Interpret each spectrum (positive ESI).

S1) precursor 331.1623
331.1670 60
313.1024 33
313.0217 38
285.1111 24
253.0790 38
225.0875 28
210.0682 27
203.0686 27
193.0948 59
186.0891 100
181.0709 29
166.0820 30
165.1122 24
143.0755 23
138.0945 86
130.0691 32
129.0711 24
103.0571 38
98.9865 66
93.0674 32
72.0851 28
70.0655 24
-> Best ion formula, uncertain: C16H24N2NaO4+. It comes off at 15.0 min.

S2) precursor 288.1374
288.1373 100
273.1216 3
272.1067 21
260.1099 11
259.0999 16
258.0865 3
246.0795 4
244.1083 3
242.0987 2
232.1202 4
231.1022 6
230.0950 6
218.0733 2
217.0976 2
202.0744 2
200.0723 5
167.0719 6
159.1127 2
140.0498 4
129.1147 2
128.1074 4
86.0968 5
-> Best ion formula, uncertain: C20H18NO+. It comes off at 15.0 min.

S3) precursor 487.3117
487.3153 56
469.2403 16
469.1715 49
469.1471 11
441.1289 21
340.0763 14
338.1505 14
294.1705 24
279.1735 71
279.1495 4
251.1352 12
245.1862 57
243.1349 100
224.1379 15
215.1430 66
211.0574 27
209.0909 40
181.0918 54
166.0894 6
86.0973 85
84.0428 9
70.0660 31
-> Best ion formula, uncertain: C23H43N4O7+. This spectrum alone may not be enough to confirm it. Confidence 0.65. It comes off at 14.9 min.
Peaks: 70.0660 C4H8N+; 86.0973 C5H12N+; 211.0574 C5H11N2O7+; 215.1430 C15H19O+; 243.1349 C11H19N2O4+; 245.1862 C12H25N2O3+; 251.1352 C8H19N4O5+; 279.1735 C20H23O+; 294.1705 C16H24NO4+; 487.3153 C23H43N4O7+ precursor

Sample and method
Source given for the study: vinegar
MS platform: Agilent 5977B,  TripleTOF5600
Material: commercial vinegar
Dataset: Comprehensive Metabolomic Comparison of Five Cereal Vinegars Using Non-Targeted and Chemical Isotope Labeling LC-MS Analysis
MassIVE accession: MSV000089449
